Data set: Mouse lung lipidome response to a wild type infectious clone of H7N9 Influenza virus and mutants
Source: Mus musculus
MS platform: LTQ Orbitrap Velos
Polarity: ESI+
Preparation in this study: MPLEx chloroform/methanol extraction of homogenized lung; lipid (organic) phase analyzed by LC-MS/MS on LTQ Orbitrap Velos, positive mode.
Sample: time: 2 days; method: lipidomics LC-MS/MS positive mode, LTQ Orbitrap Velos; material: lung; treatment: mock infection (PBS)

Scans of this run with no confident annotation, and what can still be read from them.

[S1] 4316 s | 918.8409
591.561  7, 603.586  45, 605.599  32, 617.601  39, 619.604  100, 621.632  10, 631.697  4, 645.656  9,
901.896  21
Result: Tentative composition C58H112NO6+.

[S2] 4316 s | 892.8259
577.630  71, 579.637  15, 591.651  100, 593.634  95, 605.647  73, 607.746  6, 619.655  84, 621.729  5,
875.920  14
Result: Tentative composition C56H110NO6+. This scan alone may not settle the call.

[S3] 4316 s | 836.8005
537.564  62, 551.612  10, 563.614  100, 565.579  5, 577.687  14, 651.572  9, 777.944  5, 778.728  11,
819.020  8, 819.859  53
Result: Tentative composition C53H106NO5+.

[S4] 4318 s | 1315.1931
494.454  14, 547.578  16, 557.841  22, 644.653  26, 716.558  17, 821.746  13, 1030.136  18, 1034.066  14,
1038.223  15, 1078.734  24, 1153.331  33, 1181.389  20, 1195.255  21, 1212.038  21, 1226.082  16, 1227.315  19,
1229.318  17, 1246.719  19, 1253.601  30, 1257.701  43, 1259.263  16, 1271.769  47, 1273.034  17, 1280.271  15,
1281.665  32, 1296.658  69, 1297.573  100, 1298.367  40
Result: Composition C90H156NO4+; not identified further. This ion alone may not settle the call.

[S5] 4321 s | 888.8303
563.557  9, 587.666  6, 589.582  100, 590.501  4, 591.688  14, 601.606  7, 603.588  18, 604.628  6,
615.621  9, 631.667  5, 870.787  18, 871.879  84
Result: Tentative composition C57H110NO5+. This scan alone may not settle the call.

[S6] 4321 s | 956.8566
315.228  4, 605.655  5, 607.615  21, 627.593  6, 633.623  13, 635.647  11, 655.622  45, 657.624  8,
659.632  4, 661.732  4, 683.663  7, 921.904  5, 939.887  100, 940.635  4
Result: Tentative composition C61H114NO6+. This scan alone may not settle the call. Much of the strong signal is not assigned to this ion.

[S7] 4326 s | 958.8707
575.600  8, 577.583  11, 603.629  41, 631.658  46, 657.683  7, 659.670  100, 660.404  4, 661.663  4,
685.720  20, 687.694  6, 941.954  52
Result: Tentative composition C61H116NO6+. This scan alone may not settle the call.

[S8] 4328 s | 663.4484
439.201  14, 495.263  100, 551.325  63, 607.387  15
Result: Likely Tris(2,4-di-tert-butylphenyl)phosphate, CC(C)(C)c1ccc(OP(=O)(Oc2ccc(C(C)(C)C)cc2C(C)(C)C)Oc2ccc(C(C)(C)C)cc2C(C)(C)C)c(C(C)(C)C)c1 (C42H63O4P, [M+H]+). Class: Organic phosphoric acids and derivatives. Confidence 0.80.
Ranked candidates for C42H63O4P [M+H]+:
- Tris(2,4-di-tert-butylphenyl)phosphate, CC(C)(C)c1ccc(OP(=O)(Oc2ccc(C(C)(C)C)cc2C(C)(C)C)Oc2ccc(C(C)(C)C)cc2C(C)(C)C)c(C(C)(C)C)c1 0.80
- tris(3,5-ditert-butylphenyl) phosphate, CC(C)(C)c1cc(OP(=O)(Oc2cc(C(C)(C)C)cc(C(C)(C)C)c2)Oc2cc(C(C)(C)C)cc(C(C)(C)C)c2)cc(C(C)(C)C)c1 0.04
- something else 0.16
Peaks:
- 439.201 = C26H32O4P+
- 495.263 = C30H40O4P+
- 551.325 = C34H48O4P+
- 607.387 = C38H56O4P+ (loss of C4H8)

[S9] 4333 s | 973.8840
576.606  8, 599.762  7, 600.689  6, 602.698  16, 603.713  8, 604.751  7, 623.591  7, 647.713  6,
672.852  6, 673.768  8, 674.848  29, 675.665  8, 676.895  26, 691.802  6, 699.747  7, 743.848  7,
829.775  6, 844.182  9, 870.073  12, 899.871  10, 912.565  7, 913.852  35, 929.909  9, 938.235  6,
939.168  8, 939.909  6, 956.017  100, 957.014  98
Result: Tentative composition C61H117N2O6+. This ion alone may not settle the call.

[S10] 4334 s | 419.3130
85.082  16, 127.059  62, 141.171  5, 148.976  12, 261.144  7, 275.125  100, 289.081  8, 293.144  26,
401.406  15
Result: Composition C26H43O4+; not identified further. This scan alone may not settle the call. Much of the strong signal is not assigned to this ion.

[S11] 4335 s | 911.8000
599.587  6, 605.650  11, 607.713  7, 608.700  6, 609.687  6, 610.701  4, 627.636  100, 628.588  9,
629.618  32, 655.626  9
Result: Tentative composition C57H108NaO6+. This scan alone may not settle the call. Confidence 0.70.
Peaks:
- 627.636 = C42H84NaO+

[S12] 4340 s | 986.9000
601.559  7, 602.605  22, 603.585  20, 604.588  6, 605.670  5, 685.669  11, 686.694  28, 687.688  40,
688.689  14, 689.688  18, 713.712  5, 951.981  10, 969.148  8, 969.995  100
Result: Tentative composition C63H120NO6+. This scan alone may not settle the call.

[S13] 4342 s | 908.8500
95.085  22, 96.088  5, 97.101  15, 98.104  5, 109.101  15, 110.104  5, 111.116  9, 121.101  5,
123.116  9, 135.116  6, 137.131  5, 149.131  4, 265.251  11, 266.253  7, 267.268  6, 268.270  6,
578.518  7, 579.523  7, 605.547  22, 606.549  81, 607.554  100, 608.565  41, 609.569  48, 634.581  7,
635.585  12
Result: Tentative composition C57H112NO6+. What was isolated is the M+2 isotope of that ion.

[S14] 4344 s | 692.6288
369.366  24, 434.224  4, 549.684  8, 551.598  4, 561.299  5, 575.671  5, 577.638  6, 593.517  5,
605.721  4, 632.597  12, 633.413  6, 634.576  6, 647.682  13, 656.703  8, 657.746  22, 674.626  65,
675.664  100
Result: Reads as inorganic or metal-containing ion. Confidence 0.65.

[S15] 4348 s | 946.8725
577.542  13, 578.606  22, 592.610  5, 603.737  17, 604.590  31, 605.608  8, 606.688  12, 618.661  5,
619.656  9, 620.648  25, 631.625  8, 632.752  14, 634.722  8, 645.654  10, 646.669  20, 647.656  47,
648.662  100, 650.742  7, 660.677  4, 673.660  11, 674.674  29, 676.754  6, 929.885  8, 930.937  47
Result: Composition C60H116NO6+; not identified further.

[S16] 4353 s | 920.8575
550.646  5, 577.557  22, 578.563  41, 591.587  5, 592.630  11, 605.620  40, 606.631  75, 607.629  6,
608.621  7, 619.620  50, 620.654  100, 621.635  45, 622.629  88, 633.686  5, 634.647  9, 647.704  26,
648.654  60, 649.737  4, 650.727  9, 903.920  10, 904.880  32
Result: Tentative composition C58H114NO6+.

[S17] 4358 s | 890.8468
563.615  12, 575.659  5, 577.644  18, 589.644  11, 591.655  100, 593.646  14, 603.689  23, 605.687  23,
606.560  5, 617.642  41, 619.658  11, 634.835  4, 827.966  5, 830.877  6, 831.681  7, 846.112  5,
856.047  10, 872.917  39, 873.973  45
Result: Tentative composition C57H112NO5+.

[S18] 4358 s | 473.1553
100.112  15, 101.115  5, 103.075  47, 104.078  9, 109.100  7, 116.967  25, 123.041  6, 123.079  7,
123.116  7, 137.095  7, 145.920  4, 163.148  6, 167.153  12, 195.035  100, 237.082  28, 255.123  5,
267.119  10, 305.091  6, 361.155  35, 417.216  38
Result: Small ions: 167.153 C10H19N2+, 137.095 C9H13O+, 123.116 C9H15+, 109.100 C8H13+, 103.075 C5H11O2+, 100.112 C6H14N+.

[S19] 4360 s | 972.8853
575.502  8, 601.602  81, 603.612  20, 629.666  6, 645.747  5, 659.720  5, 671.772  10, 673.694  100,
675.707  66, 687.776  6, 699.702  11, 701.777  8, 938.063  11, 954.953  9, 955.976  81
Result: Tentative composition C62H118NO6+. This scan alone may not settle the call.
